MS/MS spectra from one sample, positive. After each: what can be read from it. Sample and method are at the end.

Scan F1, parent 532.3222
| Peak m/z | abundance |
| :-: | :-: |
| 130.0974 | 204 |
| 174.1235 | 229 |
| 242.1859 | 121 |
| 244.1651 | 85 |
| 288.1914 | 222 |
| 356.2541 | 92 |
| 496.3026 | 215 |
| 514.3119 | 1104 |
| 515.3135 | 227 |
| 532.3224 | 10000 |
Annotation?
Tentative formulas, best first: C25H46N3O9+ 0.44. Precursor loses H2O to 514.3119. Fragments with one fitting formula: 174.1235 C7H16N3O2+, 130.0974 C5H12N3O+. Elutes at 2.0 min.

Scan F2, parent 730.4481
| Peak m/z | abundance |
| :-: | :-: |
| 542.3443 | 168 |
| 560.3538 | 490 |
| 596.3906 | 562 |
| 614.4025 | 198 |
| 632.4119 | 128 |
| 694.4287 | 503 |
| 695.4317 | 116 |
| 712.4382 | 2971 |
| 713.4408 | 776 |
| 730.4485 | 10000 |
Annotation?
Tentative formulas, best first: C36H64N3O12+ 0.22. Precursor loses H2O to 712.4382, 2 H2O to 694.4287. Elutes at 2.5 min.

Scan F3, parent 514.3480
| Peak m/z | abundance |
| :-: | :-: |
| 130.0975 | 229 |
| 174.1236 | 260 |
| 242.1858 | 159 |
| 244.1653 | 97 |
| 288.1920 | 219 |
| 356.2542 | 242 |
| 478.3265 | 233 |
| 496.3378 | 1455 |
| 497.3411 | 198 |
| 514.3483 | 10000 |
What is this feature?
Ion formula probably C26H48N3O7+. Estimated probability 0.62. Elutes at 1.9 min.
Fragment ions: 514.3483: precursor; 496.3378: C26H46N3O6+; 478.3265: C26H44N3O5+; 356.2542: C18H34N3O4+; 288.1920: C13H26N3O4+; 244.1653: C11H22N3O3+; 242.1858: C12H24N3O2+; 174.1236: C7H16N3O2+; 130.0975: C5H12N3O+

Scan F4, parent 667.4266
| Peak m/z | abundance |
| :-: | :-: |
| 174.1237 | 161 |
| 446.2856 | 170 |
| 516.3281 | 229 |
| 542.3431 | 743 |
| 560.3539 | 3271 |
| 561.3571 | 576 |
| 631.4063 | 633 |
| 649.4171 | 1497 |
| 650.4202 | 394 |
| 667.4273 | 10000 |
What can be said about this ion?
Tentative formulas, best first: C37H60N2NaO7+ 0.55. If right, neutral C37H60N2O7, [M+Na]+. Assuming C37H60N2NaO7+: main product ions: 649.4171 C37H58N2NaO6+, 560.3539 C30H51NNaO7+, 542.3431 C30H49NNaO6+, 516.3281 C28H47NNaO6+, 446.2856 C24H41NNaO5+. Precursor loses H2O to 649.4171, 2 H2O to 631.4063. Elutes at 1.8 min.

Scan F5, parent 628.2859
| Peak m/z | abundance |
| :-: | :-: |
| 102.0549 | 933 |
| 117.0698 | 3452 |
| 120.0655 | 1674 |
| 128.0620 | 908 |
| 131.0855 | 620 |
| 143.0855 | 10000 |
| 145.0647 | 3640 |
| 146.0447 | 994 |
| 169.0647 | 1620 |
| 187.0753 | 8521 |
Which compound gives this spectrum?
Tentative formulas, best first: C32H42N3O10+ 0.11. Fragments with one fitting formula: 146.0447 C5H8NO4+, 143.0855 C11H11+, 131.0855 C10H11+, 120.0655 C4H10NO3+, 117.0698 C9H9+, 102.0549 C4H8NO2+. Elutes at 3.8 min.

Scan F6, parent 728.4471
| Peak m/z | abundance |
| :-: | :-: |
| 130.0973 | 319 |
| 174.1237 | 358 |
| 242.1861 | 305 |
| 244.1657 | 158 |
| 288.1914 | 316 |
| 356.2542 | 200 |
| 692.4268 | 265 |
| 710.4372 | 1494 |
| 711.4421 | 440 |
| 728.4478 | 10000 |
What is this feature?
Ion C40H62N3O9+, likely [M+H]+ of C40H61N3O9; structure open. Estimated probability 0.81. Elutes at 2.9 min.
Candidates for C40H61N3O9 [M+H]+, with the chance of each: 35% CC(O)CNC1=C2C3C(C=CC(C4=CNC(N)C=C4)CC34CC(O)C(O)CC4C1=O)CC1(CCO)C(C(C)(O)C(O)C3OCC(C)C3C)CCC21O; 3% CC(O)CNC1=C2C3C(C=CC(c4ccc(N)nc4)CC34CC(O)C(O)CC4C1O)CC1(CCO)C(C(C)(O)C(O)C3OCC(C)C3C)CCC21O (in silico); 62% something else
Fragment ions: 728.4478: precursor; 710.4372: C40H60N3O8+; 692.4268: C40H58N3O7+; 356.2542: C18H34N3O4+; 288.1914: C13H26N3O4+; 244.1657: C11H22N3O3+; 242.1861: C12H24N3O2+; 174.1237: C7H16N3O2+; 130.0973: C5H12N3O+

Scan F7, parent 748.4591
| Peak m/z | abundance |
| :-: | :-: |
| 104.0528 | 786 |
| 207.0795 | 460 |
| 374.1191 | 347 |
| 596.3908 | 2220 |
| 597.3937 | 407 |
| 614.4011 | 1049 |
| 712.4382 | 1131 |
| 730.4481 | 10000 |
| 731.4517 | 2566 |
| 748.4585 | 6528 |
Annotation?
Precursor loses H2O to 730.4481, 2 H2O to 712.4382. Elutes at 2.5 min.

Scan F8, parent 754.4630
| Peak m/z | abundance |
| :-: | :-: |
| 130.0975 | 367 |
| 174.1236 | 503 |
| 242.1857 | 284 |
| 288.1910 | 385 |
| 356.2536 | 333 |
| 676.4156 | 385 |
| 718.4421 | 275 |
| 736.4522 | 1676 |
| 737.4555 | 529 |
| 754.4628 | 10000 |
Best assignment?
Tentative formulas, best first: C40H65N3NaO9+ 0.40. Precursor loses H2O to 736.4522, 2 H2O to 718.4421, C6H6 to 676.4156. Fragments with one fitting formula: 174.1236 C7H16N3O2+, 130.0975 C5H12N3O+. Elutes at 3.3 min.

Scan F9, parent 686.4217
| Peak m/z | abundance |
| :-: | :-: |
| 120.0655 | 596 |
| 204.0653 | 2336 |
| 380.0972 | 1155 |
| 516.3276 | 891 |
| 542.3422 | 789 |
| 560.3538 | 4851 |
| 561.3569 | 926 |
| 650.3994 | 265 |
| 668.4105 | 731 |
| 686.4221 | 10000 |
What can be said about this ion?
Precursor loses H2O to 668.4105. Fragments with one fitting formula: 120.0655 C4H10NO3+. Elutes at 2.6 min.

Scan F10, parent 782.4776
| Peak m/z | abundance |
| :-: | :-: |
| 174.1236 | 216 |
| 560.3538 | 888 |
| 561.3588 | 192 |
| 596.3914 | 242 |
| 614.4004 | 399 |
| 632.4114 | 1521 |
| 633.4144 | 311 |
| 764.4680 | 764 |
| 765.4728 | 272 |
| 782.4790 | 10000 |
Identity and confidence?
Precursor loses H2O to 764.4680. Fragments with one fitting formula: 174.1236 C7H16N3O2+. Elutes at 3.0 min.

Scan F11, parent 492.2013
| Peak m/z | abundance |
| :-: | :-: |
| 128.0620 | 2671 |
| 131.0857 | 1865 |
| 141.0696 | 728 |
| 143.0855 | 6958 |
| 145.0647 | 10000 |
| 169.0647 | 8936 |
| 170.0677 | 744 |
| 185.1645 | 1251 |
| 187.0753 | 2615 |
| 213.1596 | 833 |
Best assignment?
Fragments with one fitting formula: 143.0855 C11H11+, 141.0696 C11H9+, 131.0857 C10H11+. Elutes at 3.8 min.

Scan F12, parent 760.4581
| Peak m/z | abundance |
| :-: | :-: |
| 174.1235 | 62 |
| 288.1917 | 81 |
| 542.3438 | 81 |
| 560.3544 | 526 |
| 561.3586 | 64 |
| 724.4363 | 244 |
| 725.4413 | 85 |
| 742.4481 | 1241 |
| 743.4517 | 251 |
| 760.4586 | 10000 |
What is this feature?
Precursor loses H2O to 742.4481, 2 H2O to 724.4363. Elutes at 2.3 min.

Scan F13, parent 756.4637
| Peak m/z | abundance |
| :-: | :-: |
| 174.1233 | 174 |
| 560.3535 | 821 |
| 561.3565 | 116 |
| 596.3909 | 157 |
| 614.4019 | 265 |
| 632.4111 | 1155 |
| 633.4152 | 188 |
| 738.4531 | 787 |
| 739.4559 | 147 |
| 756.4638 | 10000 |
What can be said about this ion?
Tentative formulas, best first: C38H66N3O12+ 0.47. Precursor loses H2O to 738.4531. Fragments with one fitting formula: 174.1233 C7H16N3O2+. Elutes at 2.6 min.

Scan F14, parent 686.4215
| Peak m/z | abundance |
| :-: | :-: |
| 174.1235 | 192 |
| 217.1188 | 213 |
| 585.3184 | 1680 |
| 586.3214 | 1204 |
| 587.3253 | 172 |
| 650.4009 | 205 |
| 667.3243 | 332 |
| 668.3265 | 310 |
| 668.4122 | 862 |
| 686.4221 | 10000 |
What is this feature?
Precursor loses H2O to 668.4122, 2 H2O to 650.4009. Fragments with one fitting formula: 174.1235 C7H16N3O2+. Elutes at 2.2 min.

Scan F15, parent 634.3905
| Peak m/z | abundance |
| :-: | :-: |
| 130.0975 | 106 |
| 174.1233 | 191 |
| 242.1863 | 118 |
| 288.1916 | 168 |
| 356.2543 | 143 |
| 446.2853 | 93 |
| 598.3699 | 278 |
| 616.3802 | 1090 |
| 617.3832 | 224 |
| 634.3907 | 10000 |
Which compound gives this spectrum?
Tentative formulas, best first: C30H56N3O11+ 0.80. If right, neutral C30H55N3O11, [M+H]+. Assuming C30H56N3O11+: assigned ions: 616.3802 C30H54N3O10+, 598.3699 C30H52N3O9+, 446.2853 C21H40N3O7+, 356.2543 C18H34N3O4+, 288.1916 C13H26N3O4+, 242.1863 C12H24N3O2+, 174.1233 C7H16N3O2+, 130.0975 C5H12N3O+. Precursor loses H2O to 616.3802, 2 H2O to 598.3699. Elutes at 2.2 min.

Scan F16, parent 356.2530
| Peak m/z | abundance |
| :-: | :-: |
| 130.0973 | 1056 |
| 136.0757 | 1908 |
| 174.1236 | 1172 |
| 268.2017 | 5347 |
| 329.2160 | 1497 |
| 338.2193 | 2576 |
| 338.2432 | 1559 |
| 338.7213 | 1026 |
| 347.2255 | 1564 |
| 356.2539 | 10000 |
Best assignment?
Ion formula probably C18H34N3O4+. A better scan would help confirm this. Estimated probability 0.78. Elutes at 1.9 min.
Fragment ions: 356.2539: precursor; 338.2432: C18H32N3O3+; 338.2193: C18H30N2O4+•; 268.2017: C14H26N3O2+; 174.1236: C7H16N3O2+; 136.0757: C8H10NO+; 130.0973: C5H12N3O+

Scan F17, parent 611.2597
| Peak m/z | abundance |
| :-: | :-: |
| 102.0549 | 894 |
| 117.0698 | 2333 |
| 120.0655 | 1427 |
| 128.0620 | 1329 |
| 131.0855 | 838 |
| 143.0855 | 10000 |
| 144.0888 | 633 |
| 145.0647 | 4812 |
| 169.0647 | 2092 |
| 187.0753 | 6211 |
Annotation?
Tentative formulas, best first: C32H39N2O10+ 0.22. Fragments with one fitting formula: 143.0855 C11H11+, 131.0855 C10H11+, 120.0655 C4H10NO3+, 117.0698 C9H9+, 102.0549 C4H8NO2+. Elutes at 3.8 min.

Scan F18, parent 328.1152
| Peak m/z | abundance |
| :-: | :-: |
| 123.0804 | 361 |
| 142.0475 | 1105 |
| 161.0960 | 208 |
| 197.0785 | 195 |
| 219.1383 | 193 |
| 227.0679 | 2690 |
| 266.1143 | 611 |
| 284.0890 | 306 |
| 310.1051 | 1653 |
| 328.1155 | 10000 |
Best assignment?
Ion C16H19NNaO5+, likely [M+Na]+ of C16H19NO5; structure open. Estimated probability 0.89. Elutes at 3.9 min.
Fragment ions: 328.1155: precursor; 310.1051: C16H17NNaO4+; 284.0890: C14H15NNaO4+; 266.1143: C15H17NNaO2+; 227.0679: C12H12NaO3+; 219.1383: C14H19O2+; 197.0785: C8H14NaO4+; 161.0960: C11H13O+; 142.0475: C4H9NNaO3+; 123.0804: C8H11O+

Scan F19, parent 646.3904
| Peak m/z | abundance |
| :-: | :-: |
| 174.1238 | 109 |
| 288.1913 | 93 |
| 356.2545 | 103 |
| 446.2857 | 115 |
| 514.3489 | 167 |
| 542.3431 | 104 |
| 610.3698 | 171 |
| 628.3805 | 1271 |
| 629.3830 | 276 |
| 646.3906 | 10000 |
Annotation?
Tentative formulas, best first: C31H56N3O11+ 0.36. Precursor loses H2O to 628.3805, 2 H2O to 610.3698, C5H8O4 to 514.3489. Fragments with one fitting formula: 174.1238 C7H16N3O2+. Elutes at 2.4 min.

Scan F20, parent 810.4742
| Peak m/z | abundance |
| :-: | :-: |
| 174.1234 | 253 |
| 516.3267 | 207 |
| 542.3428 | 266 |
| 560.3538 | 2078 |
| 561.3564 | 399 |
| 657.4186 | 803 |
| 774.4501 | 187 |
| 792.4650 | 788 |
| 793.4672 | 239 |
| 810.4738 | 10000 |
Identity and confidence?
Precursor loses H2O to 792.4650. Fragments with one fitting formula: 174.1234 C7H16N3O2+. Elutes at 3.0 min.

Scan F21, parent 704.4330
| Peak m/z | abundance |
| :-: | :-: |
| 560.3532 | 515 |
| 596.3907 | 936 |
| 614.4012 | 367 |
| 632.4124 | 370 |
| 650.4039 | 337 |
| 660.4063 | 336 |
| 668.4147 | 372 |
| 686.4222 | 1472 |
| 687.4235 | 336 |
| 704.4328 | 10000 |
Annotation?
Precursor loses H2O to 686.4222. Elutes at 2.1 min.

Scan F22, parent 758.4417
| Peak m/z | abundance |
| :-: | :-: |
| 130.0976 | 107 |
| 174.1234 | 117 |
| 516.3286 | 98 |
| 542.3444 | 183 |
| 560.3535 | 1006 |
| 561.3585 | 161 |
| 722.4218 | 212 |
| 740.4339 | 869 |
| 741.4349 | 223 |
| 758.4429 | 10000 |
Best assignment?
Precursor loses 2 H2O to 722.4218. Fragments with one fitting formula: 174.1234 C7H16N3O2+, 130.0976 C5H12N3O+. Elutes at 2.4 min.

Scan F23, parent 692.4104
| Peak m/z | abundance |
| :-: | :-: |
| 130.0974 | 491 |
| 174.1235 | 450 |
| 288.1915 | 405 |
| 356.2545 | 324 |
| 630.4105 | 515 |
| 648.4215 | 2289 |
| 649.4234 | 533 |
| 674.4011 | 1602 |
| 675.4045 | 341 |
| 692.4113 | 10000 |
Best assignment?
Tentative formulas, best first: C36H58N3O10+ 0.50. If right, neutral C36H57N3O10, [M+H]+. Assuming C36H58N3O10+: fragment formulas: 674.4011 C36H56N3O9+, 648.4215 C35H58N3O8+, 630.4105 C35H56N3O7+, 356.2545 C18H34N3O4+, 288.1915 C13H26N3O4+, 174.1235 C7H16N3O2+, 130.0974 C5H12N3O+. Precursor loses H2O to 674.4011, CO2 to 648.4215. Elutes at 2.2 min.

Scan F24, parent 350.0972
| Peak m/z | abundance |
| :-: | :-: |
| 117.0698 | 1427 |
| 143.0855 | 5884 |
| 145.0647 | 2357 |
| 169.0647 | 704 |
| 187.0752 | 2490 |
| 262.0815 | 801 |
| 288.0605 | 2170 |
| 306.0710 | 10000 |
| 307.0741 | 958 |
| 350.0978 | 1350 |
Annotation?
Tentative formulas, best first: C11H22NNaO8P+ 0.31; C15H16N3O7+ 0.10. Fragments with one fitting formula: 143.0855 C11H11+, 117.0698 C9H9+. Elutes at 3.8 min.

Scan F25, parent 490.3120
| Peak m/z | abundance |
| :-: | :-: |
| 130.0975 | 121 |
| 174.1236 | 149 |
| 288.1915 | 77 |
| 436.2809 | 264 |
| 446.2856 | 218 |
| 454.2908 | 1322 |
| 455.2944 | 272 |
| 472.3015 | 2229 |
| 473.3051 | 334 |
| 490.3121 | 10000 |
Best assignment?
Tentative formulas, best first: C23H44N3O8+ 0.85. If right, neutral C23H43N3O8, [M+H]+. Assuming C23H44N3O8+: assigned ions: 472.3015 C23H42N3O7+, 454.2908 C23H40N3O6+, 446.2856 C21H40N3O7+, 436.2809 C23H38N3O5+, 174.1236 C7H16N3O2+, 130.0975 C5H12N3O+. Precursor loses H2O to 472.3015, 2 H2O to 454.2908, 3 H2O to 436.2809. Elutes at 1.6 min.

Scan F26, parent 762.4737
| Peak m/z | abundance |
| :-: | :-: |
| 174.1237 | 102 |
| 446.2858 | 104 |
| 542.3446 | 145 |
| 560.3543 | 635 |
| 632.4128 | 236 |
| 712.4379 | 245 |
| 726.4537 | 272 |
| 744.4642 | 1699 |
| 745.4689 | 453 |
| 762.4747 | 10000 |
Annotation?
Precursor loses H2O to 744.4642, 2 H2O to 726.4537. Fragments with one fitting formula: 174.1237 C7H16N3O2+. Elutes at 2.4 min.

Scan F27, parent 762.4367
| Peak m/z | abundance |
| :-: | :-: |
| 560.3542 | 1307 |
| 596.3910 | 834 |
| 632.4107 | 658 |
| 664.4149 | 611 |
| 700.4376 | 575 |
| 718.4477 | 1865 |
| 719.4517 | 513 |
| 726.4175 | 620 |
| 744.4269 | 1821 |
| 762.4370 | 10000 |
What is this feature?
Precursor loses H2O to 744.4269, 2 H2O to 726.4175, CO2 to 718.4477. Elutes at 2.1 min.

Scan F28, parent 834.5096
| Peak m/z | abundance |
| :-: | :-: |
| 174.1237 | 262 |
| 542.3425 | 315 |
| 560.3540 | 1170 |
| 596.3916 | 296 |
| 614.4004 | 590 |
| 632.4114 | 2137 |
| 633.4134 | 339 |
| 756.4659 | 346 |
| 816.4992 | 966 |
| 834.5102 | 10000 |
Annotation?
Precursor loses H2O to 816.4992. Fragments with one fitting formula: 174.1237 C7H16N3O2+. Elutes at 3.8 min.

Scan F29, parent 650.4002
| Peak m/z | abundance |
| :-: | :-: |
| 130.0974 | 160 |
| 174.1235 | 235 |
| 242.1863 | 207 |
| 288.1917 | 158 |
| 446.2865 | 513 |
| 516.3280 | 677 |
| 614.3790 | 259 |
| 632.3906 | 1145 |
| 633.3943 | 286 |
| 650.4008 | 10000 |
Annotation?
Tentative formulas, best first: C34H56N3O9+ 0.80. If right, neutral C34H55N3O9, [M+H]+. Assuming C34H56N3O9+: fragments: 632.3906 C34H54N3O8+, 614.3790 C34H52N3O7+, 516.3280 C25H46N3O8+, 446.2865 C21H40N3O7+, 288.1917 C13H26N3O4+, 242.1863 C12H24N3O2+, 174.1235 C7H16N3O2+, 130.0974 C5H12N3O+. Precursor loses H2O to 632.3906, 2 H2O to 614.3790. Elutes at 2.4 min.

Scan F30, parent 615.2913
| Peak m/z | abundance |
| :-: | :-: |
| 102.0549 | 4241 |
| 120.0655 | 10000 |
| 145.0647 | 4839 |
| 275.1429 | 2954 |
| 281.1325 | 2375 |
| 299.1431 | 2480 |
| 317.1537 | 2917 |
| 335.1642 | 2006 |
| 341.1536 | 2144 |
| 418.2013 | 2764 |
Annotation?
Tentative formulas, best first: C32H43N2O10+ 0.18. Fragments with one fitting formula: 120.0655 C4H10NO3+, 102.0549 C4H8NO2+. Elutes at 3.9 min.

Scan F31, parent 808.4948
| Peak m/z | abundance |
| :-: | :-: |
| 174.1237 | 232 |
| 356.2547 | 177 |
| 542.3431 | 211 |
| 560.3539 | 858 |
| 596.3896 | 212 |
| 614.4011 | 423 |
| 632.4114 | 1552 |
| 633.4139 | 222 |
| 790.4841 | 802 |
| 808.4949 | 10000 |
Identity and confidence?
Precursor loses H2O to 790.4841. Fragments with one fitting formula: 174.1237 C7H16N3O2+. Elutes at 3.4 min.

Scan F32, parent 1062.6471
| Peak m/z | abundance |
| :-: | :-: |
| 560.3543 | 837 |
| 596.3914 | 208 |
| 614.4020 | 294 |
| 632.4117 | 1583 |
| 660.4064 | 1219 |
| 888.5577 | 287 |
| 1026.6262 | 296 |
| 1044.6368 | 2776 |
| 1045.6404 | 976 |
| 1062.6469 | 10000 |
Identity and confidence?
Precursor loses H2O to 1044.6368, 2 H2O to 1026.6262. Elutes at 4.3 min.

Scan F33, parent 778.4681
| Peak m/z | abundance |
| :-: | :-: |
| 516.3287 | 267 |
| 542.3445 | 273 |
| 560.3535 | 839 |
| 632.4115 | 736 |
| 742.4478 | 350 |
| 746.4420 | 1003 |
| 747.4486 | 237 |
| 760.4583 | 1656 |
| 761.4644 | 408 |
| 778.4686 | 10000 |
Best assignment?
Precursor loses H2O to 760.4583, CH4O to 746.4420, 2 H2O to 742.4478, C6H10O4 to 632.4115. Elutes at 2.2 min.

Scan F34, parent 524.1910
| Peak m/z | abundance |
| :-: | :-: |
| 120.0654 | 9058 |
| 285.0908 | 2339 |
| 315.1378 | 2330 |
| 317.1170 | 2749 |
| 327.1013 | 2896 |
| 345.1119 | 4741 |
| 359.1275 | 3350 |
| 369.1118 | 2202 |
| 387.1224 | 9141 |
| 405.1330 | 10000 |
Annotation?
Ion formula probably C28H30NO9+. Estimated probability 0.89. Elutes at 3.8 min.
Fragment ions: 405.1330: C24H21O6+; 387.1224: C24H19O5+; 359.1275: C23H19O4+; 345.1119: C22H17O4+; 327.1013: C22H15O3+; 317.1170: C21H17O3+; 315.1378: C22H19O2+; 285.0908: C20H13O2+; 120.0654: C4H10NO3+

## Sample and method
Organism or sample type: Streptomyces sp.
Acquired on: Q Exactive
Sample: medium: ISP-2 agar; time: 14 days; extract: methanol; material: culture extract; method: C18 reversed phase, positive mode DDA, Q Exactive
Project: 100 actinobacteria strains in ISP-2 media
